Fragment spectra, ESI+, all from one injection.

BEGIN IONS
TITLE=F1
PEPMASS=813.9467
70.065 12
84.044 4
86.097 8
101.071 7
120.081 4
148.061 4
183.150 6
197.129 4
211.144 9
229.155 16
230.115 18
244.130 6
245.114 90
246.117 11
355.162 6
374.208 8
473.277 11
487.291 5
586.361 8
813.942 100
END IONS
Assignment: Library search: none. No confident formula. By mass alone: 101.071 C4H9N2O+, 86.097 C5H12N+, 70.065 C4H8N+. It comes off at 6.5 min.

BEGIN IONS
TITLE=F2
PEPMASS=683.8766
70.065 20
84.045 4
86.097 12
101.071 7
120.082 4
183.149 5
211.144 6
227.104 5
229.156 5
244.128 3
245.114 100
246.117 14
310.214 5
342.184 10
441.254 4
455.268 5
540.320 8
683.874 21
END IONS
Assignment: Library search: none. No confident formula. By mass alone: 101.071 C4H9N2O+, 86.097 C5H12N+, 70.065 C4H8N+. It comes off at 7.0 min.

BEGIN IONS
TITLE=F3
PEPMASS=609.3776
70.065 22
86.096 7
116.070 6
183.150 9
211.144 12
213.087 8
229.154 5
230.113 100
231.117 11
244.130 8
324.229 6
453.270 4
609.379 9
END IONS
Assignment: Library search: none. No confident formula. By mass alone: 116.070 C5H10NO2+, 86.096 C5H12N+, 70.065 C4H8N+. It comes off at 7.4 min.

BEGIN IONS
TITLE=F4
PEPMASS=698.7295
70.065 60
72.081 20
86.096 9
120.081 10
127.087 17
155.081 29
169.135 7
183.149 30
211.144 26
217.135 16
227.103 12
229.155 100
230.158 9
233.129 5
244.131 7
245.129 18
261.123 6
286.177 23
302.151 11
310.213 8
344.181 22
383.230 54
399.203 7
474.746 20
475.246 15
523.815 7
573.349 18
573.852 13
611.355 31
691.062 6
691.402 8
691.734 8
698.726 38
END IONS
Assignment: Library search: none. No confident formula. By mass alone: 155.081 C7H11N2O2+, 127.087 C6H11N2O+, 86.096 C5H12N+, 72.081 C4H10N+, 70.065 C4H8N+. It comes off at 7.5 min.

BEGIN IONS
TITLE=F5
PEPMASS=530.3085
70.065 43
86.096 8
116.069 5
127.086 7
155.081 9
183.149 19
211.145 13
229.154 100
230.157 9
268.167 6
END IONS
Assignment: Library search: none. No confident formula. By mass alone: 155.081 C7H11N2O2+, 86.096 C5H12N+, 70.065 C4H8N+. It comes off at 7.7 min.

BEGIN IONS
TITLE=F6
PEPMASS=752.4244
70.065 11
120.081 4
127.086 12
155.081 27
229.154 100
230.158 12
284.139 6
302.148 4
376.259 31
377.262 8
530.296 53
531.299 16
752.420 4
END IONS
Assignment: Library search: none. No confident formula. By mass alone: 127.086 C6H11N2O+, 70.065 C4H8N+. It comes off at 8.9 min.

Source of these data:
Sample origin: Burkholderia
MS platform: impact
Preparation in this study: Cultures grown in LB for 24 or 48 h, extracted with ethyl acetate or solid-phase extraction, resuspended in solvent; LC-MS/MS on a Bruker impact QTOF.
Medium: LB
Strain: Burkholderia multivorans CF-2
Time: 24 h
Extract: solid-phase extraction
Project: Burkholderia trimethoprim LB
